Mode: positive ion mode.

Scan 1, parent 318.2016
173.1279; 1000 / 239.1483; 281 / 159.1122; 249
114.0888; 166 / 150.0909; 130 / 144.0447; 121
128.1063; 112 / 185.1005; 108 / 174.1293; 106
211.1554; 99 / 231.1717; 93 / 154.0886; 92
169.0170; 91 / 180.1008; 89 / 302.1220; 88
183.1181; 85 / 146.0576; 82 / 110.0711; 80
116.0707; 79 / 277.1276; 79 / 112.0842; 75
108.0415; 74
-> Likely formula C14H27N3O5 ([M+H]+, ion C14H28N3O5+). This scan alone may not settle the call. (p = 0.74). Observed at 2.5 min.
Candidates for C14H27N3O5 [M+H]+, with the chance of each: 0.05 Ser-Val-Leu, CC(C)CC(NC(=O)C(NC(=O)C(N)CO)C(C)C)C(=O)O; 0.04 Ser-Val-Ile, CCC(C)C(NC(=O)C(NC(=O)C(N)CO)C(C)C)C(=O)O; 0.04 Val-Ser-Ile, CCC(C)C(NC(=O)C(CO)NC(=O)C(N)C(C)C)C(=O)O; 0.87 not listed

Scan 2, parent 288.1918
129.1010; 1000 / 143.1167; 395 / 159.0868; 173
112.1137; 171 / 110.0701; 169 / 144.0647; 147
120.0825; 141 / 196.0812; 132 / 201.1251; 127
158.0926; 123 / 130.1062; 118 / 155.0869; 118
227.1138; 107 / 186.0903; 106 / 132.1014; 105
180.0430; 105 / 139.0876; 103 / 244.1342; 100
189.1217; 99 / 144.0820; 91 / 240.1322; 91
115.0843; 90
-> Tentative composition C13H26N3O4+. This scan alone may not settle the call. Observed at 2.5 min.

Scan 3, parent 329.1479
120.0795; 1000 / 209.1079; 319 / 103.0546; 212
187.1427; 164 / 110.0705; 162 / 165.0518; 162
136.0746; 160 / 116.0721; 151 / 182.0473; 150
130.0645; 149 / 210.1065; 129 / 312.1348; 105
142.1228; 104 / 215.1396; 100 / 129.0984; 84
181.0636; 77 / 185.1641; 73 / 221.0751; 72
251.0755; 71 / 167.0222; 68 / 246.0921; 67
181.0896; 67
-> Small ions: 116.0721 C5H10NO2+, 103.0546 C8H7+. No confident formula. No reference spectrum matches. Observed at 2.6 min.

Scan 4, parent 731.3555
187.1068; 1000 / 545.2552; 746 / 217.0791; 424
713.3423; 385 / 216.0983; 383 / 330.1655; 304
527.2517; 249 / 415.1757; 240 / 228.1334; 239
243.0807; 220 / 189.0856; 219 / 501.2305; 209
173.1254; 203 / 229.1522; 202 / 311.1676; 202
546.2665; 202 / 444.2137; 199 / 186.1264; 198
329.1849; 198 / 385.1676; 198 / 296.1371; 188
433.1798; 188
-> Mass differences fit H2O to 713.3423. Tentative formulas, best first: C39H52N2NaO10+ (96% of fragment height). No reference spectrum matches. Observed at 2.6 min.

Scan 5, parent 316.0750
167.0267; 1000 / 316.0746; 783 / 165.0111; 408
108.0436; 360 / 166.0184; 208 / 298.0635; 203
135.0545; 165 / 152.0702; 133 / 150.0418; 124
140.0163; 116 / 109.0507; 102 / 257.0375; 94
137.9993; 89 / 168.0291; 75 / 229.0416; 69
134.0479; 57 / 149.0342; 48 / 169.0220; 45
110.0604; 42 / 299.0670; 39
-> Mass differences fit H2O to 298.0635. Fragment formulas: 167.0267 C7H7N2OS+, 165.0111 C7H5N2OS+, 108.0436 C6H6NO+. Likely formula C15H13N3O3S ([M+H]+, ion C15H14N3O3S+). (p = 0.83). Observed at 2.6 min.

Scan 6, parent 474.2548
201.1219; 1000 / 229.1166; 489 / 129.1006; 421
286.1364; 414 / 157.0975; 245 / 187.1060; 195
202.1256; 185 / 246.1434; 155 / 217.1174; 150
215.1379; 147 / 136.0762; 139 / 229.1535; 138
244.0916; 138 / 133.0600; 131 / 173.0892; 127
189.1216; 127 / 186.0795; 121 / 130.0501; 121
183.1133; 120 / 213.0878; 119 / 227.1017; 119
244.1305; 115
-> Likely formula C20H35N5O8 ([M+H]+, ion C20H36N5O8+). This scan alone may not settle the call. (p = 0.79). Observed at 2.6 min.

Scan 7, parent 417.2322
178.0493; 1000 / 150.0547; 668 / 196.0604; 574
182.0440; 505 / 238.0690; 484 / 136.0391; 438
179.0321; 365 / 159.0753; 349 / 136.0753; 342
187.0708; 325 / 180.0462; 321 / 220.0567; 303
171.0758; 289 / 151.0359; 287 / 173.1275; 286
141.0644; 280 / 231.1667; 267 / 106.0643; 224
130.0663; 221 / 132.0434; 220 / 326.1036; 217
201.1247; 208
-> Small ions: 130.0663 C9H8N+. No confident formula. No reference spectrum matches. Observed at 2.6 min.

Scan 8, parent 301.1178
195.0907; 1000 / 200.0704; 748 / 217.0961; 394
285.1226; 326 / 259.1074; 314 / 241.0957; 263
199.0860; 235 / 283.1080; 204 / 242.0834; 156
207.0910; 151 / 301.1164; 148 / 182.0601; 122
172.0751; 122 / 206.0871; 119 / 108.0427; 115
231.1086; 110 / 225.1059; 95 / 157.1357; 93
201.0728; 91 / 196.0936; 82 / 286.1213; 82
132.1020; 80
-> Mass differences fit H2O to 283.1080, C2H2O to 259.1074, C2H4O2 to 241.0957, C5H7NO3 to 172.0751. Likely formula C16H16N2O4 ([M+H]+, ion C16H17N2O4+). This scan alone may not settle the call. (p = 0.89). Observed at 2.7 min.
Candidates for C16H16N2O4 [M+H]+, with the chance of each: 0.40 CC(=O)Nc1ccc(O)c(-c2cc(NC(C)=O)ccc2O)c1; 0.08 CC(=O)Nc1cc(-c2ccc(O)c(NC(C)=O)c2)ccc1O; 0.03 CC(=O)c1ccc(O)c(-c2cc(C(C)=O)c(N)c(N)c2O)c1; 0.49 not listed

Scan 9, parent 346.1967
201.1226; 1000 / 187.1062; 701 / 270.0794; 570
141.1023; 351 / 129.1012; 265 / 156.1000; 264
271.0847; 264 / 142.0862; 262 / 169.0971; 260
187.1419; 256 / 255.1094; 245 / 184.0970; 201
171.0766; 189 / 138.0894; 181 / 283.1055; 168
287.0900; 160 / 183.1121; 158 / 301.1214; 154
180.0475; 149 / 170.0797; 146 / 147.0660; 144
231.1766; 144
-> Tentative composition C15H28N3O6+. This scan alone may not settle the call. Observed at 2.7 min.

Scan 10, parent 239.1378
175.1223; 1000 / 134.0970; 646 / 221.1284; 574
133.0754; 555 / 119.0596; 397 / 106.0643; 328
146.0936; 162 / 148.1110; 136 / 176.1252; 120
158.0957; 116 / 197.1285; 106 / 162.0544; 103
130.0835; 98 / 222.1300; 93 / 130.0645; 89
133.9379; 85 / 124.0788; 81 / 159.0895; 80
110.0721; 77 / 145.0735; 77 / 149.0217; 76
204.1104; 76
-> Mass differences fit CH2O2 + H2O to 175.1223. Small ions: 134.0970 C9H12N+. Tentative formulas, best first: C10H20N2NaO3+ (83% of fragment height). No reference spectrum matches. Observed at 2.7 min.

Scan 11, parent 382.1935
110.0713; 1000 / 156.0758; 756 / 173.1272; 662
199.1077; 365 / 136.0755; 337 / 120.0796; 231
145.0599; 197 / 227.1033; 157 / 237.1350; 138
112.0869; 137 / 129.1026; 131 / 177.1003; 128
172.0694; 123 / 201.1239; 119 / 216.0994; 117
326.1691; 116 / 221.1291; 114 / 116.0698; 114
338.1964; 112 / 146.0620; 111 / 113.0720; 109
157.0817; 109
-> Small ions: 145.0599 C5H9N2O3+, 116.0698 C5H10NO2+, 113.0720 C5H9N2O+. No confident formula. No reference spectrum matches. Observed at 2.7 min.

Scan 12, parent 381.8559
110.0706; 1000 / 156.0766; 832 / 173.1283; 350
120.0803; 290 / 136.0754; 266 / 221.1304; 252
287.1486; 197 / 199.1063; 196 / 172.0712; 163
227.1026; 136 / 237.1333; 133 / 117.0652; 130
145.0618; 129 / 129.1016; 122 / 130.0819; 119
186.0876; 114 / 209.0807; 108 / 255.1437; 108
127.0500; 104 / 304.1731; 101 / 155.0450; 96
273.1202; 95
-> Small ions: 172.0712 C6H10N3O3+, 117.0652 C4H9N2O2+. No confident formula. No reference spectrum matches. Observed at 2.8 min.

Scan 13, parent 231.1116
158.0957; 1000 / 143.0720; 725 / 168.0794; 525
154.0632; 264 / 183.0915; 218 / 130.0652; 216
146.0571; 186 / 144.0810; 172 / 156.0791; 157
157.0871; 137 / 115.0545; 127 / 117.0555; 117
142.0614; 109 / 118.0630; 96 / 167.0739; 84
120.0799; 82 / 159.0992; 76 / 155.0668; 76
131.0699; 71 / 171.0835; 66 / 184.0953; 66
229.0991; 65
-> Mass differences fit C2H5NO2 to 156.0791. No confident formula. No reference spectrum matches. Observed at 2.8 min.

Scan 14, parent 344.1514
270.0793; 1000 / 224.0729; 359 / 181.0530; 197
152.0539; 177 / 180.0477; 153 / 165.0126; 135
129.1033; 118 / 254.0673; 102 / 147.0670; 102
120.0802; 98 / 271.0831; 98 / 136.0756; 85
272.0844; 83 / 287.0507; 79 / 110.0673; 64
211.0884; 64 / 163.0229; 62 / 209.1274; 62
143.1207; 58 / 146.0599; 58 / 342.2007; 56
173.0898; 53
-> Peaks explained: 270.0793 C15H12NO4+, 224.0729 C14H10NO2+, 147.0670 C6H11O4+. Likely formula C19H21NO5 ([M+H]+, ion C19H22NO5+). (p = 0.77). Observed at 2.9 min.

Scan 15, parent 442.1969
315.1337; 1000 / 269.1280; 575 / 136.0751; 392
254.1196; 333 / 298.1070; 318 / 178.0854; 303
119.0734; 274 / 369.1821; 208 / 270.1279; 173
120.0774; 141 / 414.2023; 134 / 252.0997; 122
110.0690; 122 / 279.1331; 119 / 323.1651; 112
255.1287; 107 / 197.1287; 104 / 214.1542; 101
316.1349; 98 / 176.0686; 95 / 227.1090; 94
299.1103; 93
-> Mass differences fit CO to 414.2023. Tentative composition C23H28N3O6+. This scan alone may not settle the call. (p = 0.71). Observed at 2.9 min.
Candidates for C23H27N3O6 [M+H]+, with the chance of each: 0.11 CC(C)C1NC(=O)C(N)Cc2ccc(O)c(c2)Oc2ccc(cc2)CC(C(=O)O)NC1=O (in silico); 0.89 not listed

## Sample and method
Listed for the study as a whole: Homo sapiens, Rattus norvegicus
Mass spectrometer: maXis
Preparation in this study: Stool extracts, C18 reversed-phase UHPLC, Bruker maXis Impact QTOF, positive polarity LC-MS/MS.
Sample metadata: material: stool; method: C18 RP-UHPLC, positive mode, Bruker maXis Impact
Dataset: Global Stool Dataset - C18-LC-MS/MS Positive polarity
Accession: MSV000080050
